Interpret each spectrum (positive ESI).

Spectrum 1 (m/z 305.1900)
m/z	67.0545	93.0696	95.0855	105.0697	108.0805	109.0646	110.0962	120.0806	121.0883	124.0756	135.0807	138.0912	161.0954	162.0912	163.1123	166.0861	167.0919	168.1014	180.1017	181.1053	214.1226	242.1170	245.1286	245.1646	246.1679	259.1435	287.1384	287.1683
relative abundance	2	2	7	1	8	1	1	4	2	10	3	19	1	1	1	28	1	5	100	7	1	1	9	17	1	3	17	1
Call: Small ions: 95.0855 C7H11+. No formula scored well. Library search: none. RT = 3.4 min

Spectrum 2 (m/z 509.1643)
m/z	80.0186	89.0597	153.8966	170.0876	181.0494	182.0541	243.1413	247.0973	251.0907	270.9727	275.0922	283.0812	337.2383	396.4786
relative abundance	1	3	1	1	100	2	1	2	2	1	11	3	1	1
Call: Ion C24H29O12+, likely [M+H]+ of C24H28O12; structure open. Estimated probability 0.83. RT = 3.4 min.
Annotated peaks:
- 275.0922 = C15H15O5+
- 181.0494 = C9H9O4+

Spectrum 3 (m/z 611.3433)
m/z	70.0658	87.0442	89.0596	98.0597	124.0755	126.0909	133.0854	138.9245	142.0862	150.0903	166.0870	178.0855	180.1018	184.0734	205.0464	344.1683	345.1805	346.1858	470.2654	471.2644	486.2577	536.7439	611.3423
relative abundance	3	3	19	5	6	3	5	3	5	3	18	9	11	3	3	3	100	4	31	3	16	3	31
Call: Ion C33H47N4O7+, likely [M+H]+ of C33H46N4O7; structure open. Estimated probability 0.86. RT = 3.5 min.
Annotated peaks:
- 611.3423 = C33H47N4O7+ (precursor)
- 470.2654 = C26H36N3O5+ loss of C7H11NO2
- 345.1805 = C19H25N2O4+
- 180.1018 = C10H14NO2+
- 178.0855 = C10H12NO2+
- 166.0870 = C9H12NO2+
- 142.0862 = C7H12NO2+
- 124.0755 = C7H10NO+
- 98.0597 = C5H8NO+
Candidates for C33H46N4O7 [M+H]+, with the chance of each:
- CCC1C(C=C2NC(Cc3[nH]c(CC4NC(=O)C(C(C)O)=C4C)c(C)c3CCC(=O)O)=C(CCC(=O)O)C2C)NC(=O)C1C 9%
- CCC1C(CC2=NC(Cc3[nH]c(CC4NC(=O)C(CCO)=C4C)c(C)c3CCC(=O)O)C(CCC(=O)O)=C2C)NC(=O)C1C (in silico) 7%
- CCC1=C(C)C(Cc2[nH]c(Cc3[nH]c(CC4NC(=O)C(C)C4CCO)c(C)c3CCC(=O)O)c(CCC(=O)O)c2C)NC1=O (in silico) 4%
- none of these 80%

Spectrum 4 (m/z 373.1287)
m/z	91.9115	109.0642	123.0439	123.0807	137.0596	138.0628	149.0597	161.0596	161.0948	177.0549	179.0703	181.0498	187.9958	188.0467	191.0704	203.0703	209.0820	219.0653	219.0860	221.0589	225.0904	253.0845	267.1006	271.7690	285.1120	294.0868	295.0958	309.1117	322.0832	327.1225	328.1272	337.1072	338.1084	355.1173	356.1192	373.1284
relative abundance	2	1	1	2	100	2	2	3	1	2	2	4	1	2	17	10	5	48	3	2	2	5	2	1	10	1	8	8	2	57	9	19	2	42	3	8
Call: Ion C20H21O7+, likely [M+H]+ of C20H20O7; structure open. Estimated probability 0.85. RT = 3.5 min.
Annotated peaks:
- 373.1284 = C20H21O7+ (precursor)
- 355.1173 = C20H19O6+ loss of H2O
- 337.1072 = C20H17O5+ loss of 2 H2O
- 327.1225 = C19H19O5+ loss of CH2O2
- 309.1117 = C19H17O4+ loss of CH2O2 + H2O
- 295.0958 = C18H15O4+ loss of C2H6O3
- 285.1120 = C17H17O4+ loss of C3H4O3
- 219.0653 = C12H11O4+ loss of C8H10O3
- 203.0703 = C12H11O3+ loss of C8H10O4
- 191.0704 = C11H11O3+ loss of C9H10O4
- 181.0498 = C9H9O4+ loss of C11H12O3
- 137.0596 = C8H9O2+

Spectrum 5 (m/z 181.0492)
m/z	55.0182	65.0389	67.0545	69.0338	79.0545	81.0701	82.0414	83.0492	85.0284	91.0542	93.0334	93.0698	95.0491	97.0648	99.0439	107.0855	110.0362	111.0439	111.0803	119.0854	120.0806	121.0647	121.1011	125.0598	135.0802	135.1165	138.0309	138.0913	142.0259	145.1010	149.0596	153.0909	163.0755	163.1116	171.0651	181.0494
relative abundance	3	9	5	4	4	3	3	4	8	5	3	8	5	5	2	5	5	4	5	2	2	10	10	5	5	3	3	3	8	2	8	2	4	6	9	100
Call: Precursor loses C3H2O3 to 95.0491. Small ions: 125.0598 C7H9O2+, 121.0647 C8H9O+, 111.0439 C6H7O2+, 99.0439 C5H7O2+, 95.0491 C6H7O+, 93.0698 C7H9+, 93.0334 C6H5O+, 91.0542 C7H7+, 85.0284 C4H5O2+, 83.0492 C5H7O+, 81.0701 C6H9+, 79.0545 C6H7+, 69.0338 C4H5O+, 67.0545 C5H7+, 65.0389 C5H5+, 55.0182 C3H3O+. Possible markers: 91.0542 (benzyl or tropylium). No formula scored well. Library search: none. RT = 3.5 min

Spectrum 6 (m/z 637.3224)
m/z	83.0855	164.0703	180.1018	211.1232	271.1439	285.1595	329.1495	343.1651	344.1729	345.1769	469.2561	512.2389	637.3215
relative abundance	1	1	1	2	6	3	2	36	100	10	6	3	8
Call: Tentative composition C34H45N4O8+. Another ion of the same compound would help confirm this. Estimated probability 0.73. RT = 3.6 min.
Annotated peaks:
- 637.3215 = C34H45N4O8+ (precursor)
- 344.1729 = C19H24N2O4+•
- 343.1651 = C19H23N2O4+
- 271.1439 = C16H19N2O2+

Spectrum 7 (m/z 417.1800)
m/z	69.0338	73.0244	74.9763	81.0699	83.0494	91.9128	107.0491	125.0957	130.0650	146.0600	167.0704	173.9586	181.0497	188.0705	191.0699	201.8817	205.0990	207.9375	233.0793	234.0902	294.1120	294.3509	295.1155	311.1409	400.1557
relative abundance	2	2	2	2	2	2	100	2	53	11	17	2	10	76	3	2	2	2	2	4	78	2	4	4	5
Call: Ion C25H25N2O4+, likely [M+H]+ of C25H24N2O4; structure open. A better scan would help confirm this. Estimated probability 0.91. RT = 3.6 min.
Annotated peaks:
- 294.1120 = C18H16NO3+ loss of C7H9NO
- 234.0902 = C16H12NO+ loss of C9H13NO3
- 188.0705 = C11H10NO2+
- 181.0497 = C9H9O4+
- 167.0704 = C9H11O3+
- 146.0600 = C9H8NO+
- 130.0650 = C9H8N+
- 107.0491 = C7H7O+

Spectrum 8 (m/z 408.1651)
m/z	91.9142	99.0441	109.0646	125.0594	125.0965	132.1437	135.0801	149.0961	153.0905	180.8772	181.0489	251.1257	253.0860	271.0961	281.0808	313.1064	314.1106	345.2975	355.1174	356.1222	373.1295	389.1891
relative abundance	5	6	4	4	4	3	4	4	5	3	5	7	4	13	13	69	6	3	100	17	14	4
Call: Tentatively COc1cc(CCC(=O)O)cc(-c2cc(CCC(=O)O)cc(OC)c2O)c1O (C20H22O8, [M+NH4]+). Class: Phenylpropanoic acids. Estimated probability 0.61. RT = 3.6 min.
Annotated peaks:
- 355.1174 = C20H19O6+ loss of 2 H2O + NH3
- 313.1064 = C18H17O5+ loss of C2H9NO3
- 281.0808 = C17H13O4+ loss of C3H13NO4
- 271.0961 = C16H15O4+ loss of C4H11NO4
- 181.0489 = C9H9O4+
- 153.0905 = C9H13O2+
- 125.0965 = C8H13O+
- 125.0594 = C7H9O2+
- 109.0646 = C7H9O+
- 99.0441 = C5H7O2+
Candidates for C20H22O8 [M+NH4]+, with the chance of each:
- COc1cc(CCC(=O)O)cc(-c2cc(CCC(=O)O)cc(OC)c2O)c1O 61%
- none of these 39%

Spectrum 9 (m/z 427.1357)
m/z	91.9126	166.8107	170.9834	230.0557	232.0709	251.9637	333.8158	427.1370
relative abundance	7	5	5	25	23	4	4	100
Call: Tentative composition C21H24NaO8+. A better scan would help confirm this. Estimated probability 0.77. RT = 3.6 min.
Annotated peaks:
- 427.1370 = C21H24NaO8+ (precursor)
- 232.0709 = C11H13NaO4+•
- 230.0557 = C11H11NaO4+•
Candidates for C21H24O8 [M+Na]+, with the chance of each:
- armaosigenin, COc1cc(C(O)C(CO)Oc2c(OC)cc(C=CC=O)cc2OC)ccc1O 6%
- COc1cc(C(=O)C(CO)Oc2c(OC)cc(C=CCO)cc2OC)ccc1O 4%
- none of these 90%

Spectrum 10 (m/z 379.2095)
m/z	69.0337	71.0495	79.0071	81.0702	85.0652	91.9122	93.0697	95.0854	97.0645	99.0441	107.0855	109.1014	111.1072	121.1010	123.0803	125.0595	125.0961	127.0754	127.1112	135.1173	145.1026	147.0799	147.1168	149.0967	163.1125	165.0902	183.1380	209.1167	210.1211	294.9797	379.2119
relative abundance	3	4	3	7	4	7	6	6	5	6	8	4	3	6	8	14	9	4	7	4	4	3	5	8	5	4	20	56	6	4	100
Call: Small ions: 147.1168 C11H15+, 147.0799 C10H11O+, 135.1173 C10H15+, 127.1112 C8H15O+, 127.0754 C7H11O2+, 125.0961 C8H13O+, 125.0595 C7H9O2+, 123.0803 C8H11O+, 121.1010 C9H13+, 109.1014 C8H13+, 107.0855 C8H11+, 99.0441 C5H7O2+, 97.0645 C6H9O+, 95.0854 C7H11+, 93.0697 C7H9+, 85.0652 C5H9O+, 81.0702 C6H9+, 71.0495 C4H7O+, 69.0337 C4H5O+. No formula scored well. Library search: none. RT = 3.6 min

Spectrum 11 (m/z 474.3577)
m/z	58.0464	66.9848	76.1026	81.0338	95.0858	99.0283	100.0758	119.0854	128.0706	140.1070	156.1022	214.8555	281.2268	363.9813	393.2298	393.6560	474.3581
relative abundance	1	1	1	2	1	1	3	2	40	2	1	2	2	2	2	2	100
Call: Tentative composition C29H48NO4+. Estimated probability 0.90. RT = 3.6 min.
Annotated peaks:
- 474.3581 = C29H48NO4+ (precursor)
- 281.2268 = C21H29+ loss of C8H19NO4
- 140.1070 = C8H14NO+
- 128.0706 = C6H10NO2+
- 119.0854 = C9H11+
- 100.0758 = C5H10NO+
- 81.0338 = C5H5O+

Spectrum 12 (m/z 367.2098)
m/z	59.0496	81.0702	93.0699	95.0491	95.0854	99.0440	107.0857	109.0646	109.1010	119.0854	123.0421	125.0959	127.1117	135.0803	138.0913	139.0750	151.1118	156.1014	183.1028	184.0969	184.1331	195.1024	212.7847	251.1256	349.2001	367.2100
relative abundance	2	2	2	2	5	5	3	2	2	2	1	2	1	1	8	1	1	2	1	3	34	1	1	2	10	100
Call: Tentative composition C18H32NaO6+. A better scan would help confirm this. RT = 3.6 min

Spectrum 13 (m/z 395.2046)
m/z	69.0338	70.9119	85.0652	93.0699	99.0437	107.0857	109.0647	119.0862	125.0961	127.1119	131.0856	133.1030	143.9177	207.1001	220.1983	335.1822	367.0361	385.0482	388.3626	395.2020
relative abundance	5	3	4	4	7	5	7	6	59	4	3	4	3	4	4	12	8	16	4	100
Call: Small ions: 131.0856 C10H11+, 127.1119 C8H15O+, 125.0961 C8H13O+, 109.0647 C7H9O+, 107.0857 C8H11+, 99.0437 C5H7O2+, 93.0699 C7H9+, 85.0652 C5H9O+, 69.0338 C4H5O+. No formula scored well. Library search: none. RT = 3.6 min

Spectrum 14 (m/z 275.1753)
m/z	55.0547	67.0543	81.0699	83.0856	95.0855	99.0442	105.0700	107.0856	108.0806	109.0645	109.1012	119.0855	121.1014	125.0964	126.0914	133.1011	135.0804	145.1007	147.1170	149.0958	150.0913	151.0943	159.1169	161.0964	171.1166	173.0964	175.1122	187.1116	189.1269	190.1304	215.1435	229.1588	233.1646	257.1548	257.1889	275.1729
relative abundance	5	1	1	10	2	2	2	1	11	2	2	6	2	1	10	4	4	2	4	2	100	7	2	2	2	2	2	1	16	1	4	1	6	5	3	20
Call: Tentative composition C16H23N2O2+. Estimated probability 0.73. RT = 3.7 min.
Annotated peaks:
- 275.1729 = C16H23N2O2+ (precursor)
- 233.1646 = C14H21N2O+ loss of C2H2O
- 215.1435 = C15H19O+ loss of CH4N2O
- 189.1269 = C13H17O+ loss of C3H6N2O
- 150.0913 = C9H12NO+ loss of C7H11NO
- 126.0914 = C7H12NO+ loss of C9H11NO
- 119.0855 = C9H11+ loss of C7H12N2O2
- 108.0806 = C7H10N+ loss of C9H13NO2
- 83.0856 = C6H11+ loss of C10H12N2O2
- 55.0547 = C4H7+

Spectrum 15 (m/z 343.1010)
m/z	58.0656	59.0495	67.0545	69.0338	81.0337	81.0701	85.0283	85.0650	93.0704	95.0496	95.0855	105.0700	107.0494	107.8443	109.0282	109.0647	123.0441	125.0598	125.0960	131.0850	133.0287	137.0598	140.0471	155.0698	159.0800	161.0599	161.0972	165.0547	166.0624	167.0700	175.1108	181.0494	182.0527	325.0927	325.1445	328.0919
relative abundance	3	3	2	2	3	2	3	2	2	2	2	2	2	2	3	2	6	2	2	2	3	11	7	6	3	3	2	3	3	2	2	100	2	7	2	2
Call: Tentatively COc1cc(C(=O)OCC2OC(O)C(O)C(O)C2O)cc(OC)c1O or a related isomer (C15H20O10, [M+H-H2O]+). Estimated probability 0.52. RT = 3.7 min.
Annotated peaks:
- 325.0927 = C15H17O8+ loss of H2O
- 181.0494 = C9H9O4+ loss of C6H10O5
- 155.0698 = C8H11O3+ loss of C7H8O6
- 137.0598 = C8H9O2+
- 123.0441 = C7H7O2+
Candidates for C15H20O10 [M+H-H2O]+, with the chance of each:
- COc1cc(C(=O)OCC2OC(O)C(O)C(O)C2O)cc(OC)c1O 36%
- Benzoic acid + 1O, 2MeO, O-Hex, COc1cc(C(=O)OC2OC(CO)C(O)C(O)C2O)cc(OC)c1O 4%
- none of these 60%

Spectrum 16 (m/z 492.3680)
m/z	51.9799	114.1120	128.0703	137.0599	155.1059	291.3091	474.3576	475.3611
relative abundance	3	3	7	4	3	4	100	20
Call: Ion C29H50NO5+, likely [M+H]+ of C29H49NO5; structure open. Class: Steroids and steroid derivatives. Estimated probability 0.90. RT = 3.7 min.
Annotated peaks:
- 474.3576 = C29H48NO4+ loss of H2O
- 128.0703 = C6H10NO2+

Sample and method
Organism: Homo sapiens
Acquired on: Q Exactive
Extract: ethanol-water (9:1)
Method: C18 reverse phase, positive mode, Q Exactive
Material: stool
Treatment: sleep restriction/sleep loss
Time: visit 2
Dataset: ONR Primary - Stool
Keywords: metabolomics, GNPS, Humans, Sleep
